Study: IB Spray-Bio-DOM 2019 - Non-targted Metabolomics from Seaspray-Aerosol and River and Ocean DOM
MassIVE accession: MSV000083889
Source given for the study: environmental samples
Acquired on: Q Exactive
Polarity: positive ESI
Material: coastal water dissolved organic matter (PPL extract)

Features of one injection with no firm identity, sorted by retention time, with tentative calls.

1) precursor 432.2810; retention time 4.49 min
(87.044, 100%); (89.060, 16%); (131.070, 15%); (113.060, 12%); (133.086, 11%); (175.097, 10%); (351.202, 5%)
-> Likely Nonaethylene glycol, OCCOCCOCCOCCOCCOCCOCCOCCOCCO (C18H38O10, [M+NH4]+). Likely class: Organooxygen compounds. Estimated probability 0.79.
Peaks:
351.202 C16H31O8+ loss of C2H11NO2
175.097 C8H15O4+
131.070 C6H11O3+
113.060 C6H9O2+
89.060 C4H9O2+
87.044 C4H7O2+
Structure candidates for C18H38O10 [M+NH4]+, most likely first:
Nonaethylene glycol, OCCOCCOCCOCCOCCOCCOCCOCCOCCO: 0.79
something else: 0.21

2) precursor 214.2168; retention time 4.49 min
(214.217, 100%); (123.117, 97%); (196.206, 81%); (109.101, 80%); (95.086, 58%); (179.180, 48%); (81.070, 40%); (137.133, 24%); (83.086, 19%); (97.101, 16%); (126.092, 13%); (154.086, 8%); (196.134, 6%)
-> C13H28NO+; most likely C13H27NO as [M+H]+. No structure assigned. Estimated probability 0.71.
Peaks:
214.217 precursor
196.206 C13H26N+ loss of H2O
179.180 C13H23+ loss of H2O + NH3
137.133 C10H17+ loss of C3H11NO
109.101 C8H13+
97.101 C7H13+
95.086 C7H11+
83.086 C6H11+
81.070 C6H9+

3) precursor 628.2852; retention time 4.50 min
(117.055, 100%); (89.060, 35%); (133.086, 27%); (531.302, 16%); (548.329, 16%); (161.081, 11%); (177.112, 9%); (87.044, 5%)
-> Mass differences fit SO3 to 548.329. Low-mass fragments fit 161.081 C7H13O4+, 117.055 C5H9O3+, 89.060 C4H9O2+.

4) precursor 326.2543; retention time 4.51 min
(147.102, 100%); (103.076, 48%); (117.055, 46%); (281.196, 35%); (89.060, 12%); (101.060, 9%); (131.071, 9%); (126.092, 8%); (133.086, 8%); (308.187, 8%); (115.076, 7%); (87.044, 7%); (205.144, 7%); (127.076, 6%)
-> Ion formula probably C15H36NO6+. This spectrum alone may not be enough to confirm it. Estimated probability 0.67.
Peaks:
281.196 C13H29O6+ loss of C2H7N
147.102 C7H15O3+
131.071 C6H11O3+
127.076 C7H11O2+
117.055 C5H9O3+
115.076 C6H11O2+
103.076 C5H11O2+
101.060 C5H9O2+
89.060 C4H9O2+
87.044 C4H7O2+

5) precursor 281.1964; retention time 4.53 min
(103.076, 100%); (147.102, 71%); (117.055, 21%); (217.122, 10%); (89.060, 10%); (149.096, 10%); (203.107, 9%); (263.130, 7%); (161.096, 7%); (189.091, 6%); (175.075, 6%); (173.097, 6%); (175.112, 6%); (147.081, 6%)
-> C13H29O6+; most likely C13H28O6 as [M+H]+. No structure assigned. Estimated probability 0.88.
Peaks:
149.096 C10H13O+
147.102 C7H15O3+
147.081 C10H11O+
117.055 C5H9O3+
103.076 C5H11O2+
89.060 C4H9O2+

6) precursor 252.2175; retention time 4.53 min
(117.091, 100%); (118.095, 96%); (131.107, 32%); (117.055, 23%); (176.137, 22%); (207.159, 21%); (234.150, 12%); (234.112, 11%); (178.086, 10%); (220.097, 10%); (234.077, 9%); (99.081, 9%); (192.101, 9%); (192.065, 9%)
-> Ion formula probably C12H30NO4+. Estimated probability 0.52.
Peaks:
207.159 C10H23O4+ loss of C2H7N
131.107 C7H15O2+
117.091 C6H13O2+
117.055 C5H9O3+
99.081 C6H11O+

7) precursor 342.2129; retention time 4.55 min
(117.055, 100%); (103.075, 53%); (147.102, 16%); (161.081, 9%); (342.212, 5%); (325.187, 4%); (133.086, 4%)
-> Tentatively COCCOCCOCCOCCOCCOCC(=O)OC (C14H28O8, [M+NH4]+). Likely class: Carboxylic acids and derivatives. Estimated probability 0.62.
Peaks:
342.212 precursor
325.187 C14H29O8+ loss of NH3
161.081 C7H13O4+
147.102 C7H15O3+
117.055 C5H9O3+
103.075 C5H11O2+
Structure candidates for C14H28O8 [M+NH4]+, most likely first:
COCCOCCOCCOCCOCCOCC(=O)OC: 0.62
something else: 0.38

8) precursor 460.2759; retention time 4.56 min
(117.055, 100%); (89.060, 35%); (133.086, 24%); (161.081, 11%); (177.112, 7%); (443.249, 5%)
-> Likely COC(=O)COCCOCCOCCOCCOCCOCCOCCOCCO (C19H38O11, [M+NH4]+). Likely class: Carboxylic acids and derivatives. Estimated probability 0.74.
Peaks:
443.249 C19H39O11+ loss of NH3
177.112 C8H17O4+
161.081 C7H13O4+
117.055 C5H9O3+
89.060 C4H9O2+
Structure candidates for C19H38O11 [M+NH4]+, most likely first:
COC(=O)COCCOCCOCCOCCOCCOCCOCCOCCO: 0.74
O=C(O)CCOCCOCCOCCOCCOCCOCCOCCOCCO: 0.05
something else: 0.21

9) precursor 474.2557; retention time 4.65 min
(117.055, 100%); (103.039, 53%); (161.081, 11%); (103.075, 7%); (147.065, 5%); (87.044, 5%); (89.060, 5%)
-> Likely COC(=O)COCCOCCOCCOCCOCCOCCOCCOCC(=O)O (C19H36O12, [M+NH4]+). Likely class: Carboxylic acids and derivatives. Estimated probability 0.72.
Peaks:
161.081 C7H13O4+
147.065 C6H11O4+
117.055 C5H9O3+
103.075 C5H11O2+
103.039 C4H7O3+
89.060 C4H9O2+
87.044 C4H7O2+
Structure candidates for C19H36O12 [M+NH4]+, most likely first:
COC(=O)COCCOCCOCCOCCOCCOCCOCCOCC(=O)O: 0.72
something else: 0.28

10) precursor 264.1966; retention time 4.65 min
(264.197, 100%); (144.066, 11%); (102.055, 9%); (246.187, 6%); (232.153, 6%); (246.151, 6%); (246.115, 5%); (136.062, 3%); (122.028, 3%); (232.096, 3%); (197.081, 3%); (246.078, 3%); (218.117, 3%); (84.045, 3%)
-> Ion formula C16H26NO2+; adduct and structure open. This scan alone may not settle the call.

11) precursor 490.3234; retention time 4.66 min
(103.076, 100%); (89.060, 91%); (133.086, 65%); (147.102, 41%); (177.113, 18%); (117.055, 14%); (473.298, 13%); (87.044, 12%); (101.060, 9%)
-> Likely COCCOCCOCCOCCOCCOCCOCCOCCOCCOCCO (C21H44O11, [M+NH4]+). Likely class: Organooxygen compounds. Estimated probability 0.74.
Peaks:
473.298 C21H45O11+ loss of NH3
177.113 C8H17O4+
147.102 C7H15O3+
117.055 C5H9O3+
103.076 C5H11O2+
101.060 C5H9O2+
89.060 C4H9O2+
87.044 C4H7O2+
Structure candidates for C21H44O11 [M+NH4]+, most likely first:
COCCOCCOCCOCCOCCOCCOCCOCCOCCOCCO: 0.74
something else: 0.26

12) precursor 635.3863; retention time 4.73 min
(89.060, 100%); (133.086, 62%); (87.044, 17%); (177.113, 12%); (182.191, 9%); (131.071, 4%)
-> Likely HO-PEG14-OH, OCCOCCOCCOCCOCCOCCOCCOCCOCCOCCOCCOCCOCCOCCO (C28H58O15, [M+H]+). Estimated probability 0.83.
Peaks:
177.113 C8H17O4+
131.071 C6H11O3+
89.060 C4H9O2+
87.044 C4H7O2+
Structure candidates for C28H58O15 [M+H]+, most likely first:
HO-PEG14-OH, OCCOCCOCCOCCOCCOCCOCCOCCOCCOCCOCCOCCOCCOCCO: 0.83
something else: 0.17

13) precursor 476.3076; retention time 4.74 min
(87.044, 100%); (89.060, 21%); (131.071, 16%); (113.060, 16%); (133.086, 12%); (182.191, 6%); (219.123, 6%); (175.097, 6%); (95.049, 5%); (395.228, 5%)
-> Likely decaethylene glycol, OCCOCCOCCOCCOCCOCCOCCOCCOCCOCCO (C20H42O11, [M+NH4]+). Likely class: Organooxygen compounds. Estimated probability 0.73.
Peaks:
395.228 C18H35O9+ loss of C2H11NO2
219.123 C10H19O5+
182.191 C12H24N+
175.097 C8H15O4+
131.071 C6H11O3+
113.060 C6H9O2+
95.049 C6H7O+
89.060 C4H9O2+
87.044 C4H7O2+
Structure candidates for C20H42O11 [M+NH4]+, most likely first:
decaethylene glycol, OCCOCCOCCOCCOCCOCCOCCOCCOCCOCCO: 0.73
COC(COCCOCCOCCOCCOCCOCCOCCOCCO)OC: 0.03
something else: 0.24

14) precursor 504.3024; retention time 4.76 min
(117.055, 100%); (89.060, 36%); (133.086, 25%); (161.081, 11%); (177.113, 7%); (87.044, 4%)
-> Likely COC(=O)COCCOCCOCCOCCOCCOCCOCCOCCOCCO (C21H42O12, [M+NH4]+). Likely class: Carboxylic acids and derivatives. Estimated probability 0.78.
Peaks:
177.113 C8H17O4+
161.081 C7H13O4+
117.055 C5H9O3+
89.060 C4H9O2+
87.044 C4H7O2+
Structure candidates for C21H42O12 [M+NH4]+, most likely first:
COC(=O)COCCOCCOCCOCCOCCOCCOCCOCCOCCO: 0.78
something else: 0.22

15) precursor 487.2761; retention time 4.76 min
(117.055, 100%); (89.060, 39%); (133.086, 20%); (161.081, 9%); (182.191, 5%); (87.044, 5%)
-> Tentatively COC(=O)COCCOCCOCCOCCOCCOCCOCCOCCOCCO (C21H42O12, [M+H]+). Likely class: Carboxylic acids and derivatives. Estimated probability 0.63.
Peaks:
161.081 C7H13O4+
117.055 C5H9O3+
89.060 C4H9O2+
87.044 C4H7O2+
Structure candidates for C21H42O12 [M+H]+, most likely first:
COC(=O)COCCOCCOCCOCCOCCOCCOCCOCCOCCO: 0.63
O=C(O)CCOCCOCCOCCOCCOCCOCCOCCOCCOCCO: 0.07
something else: 0.30
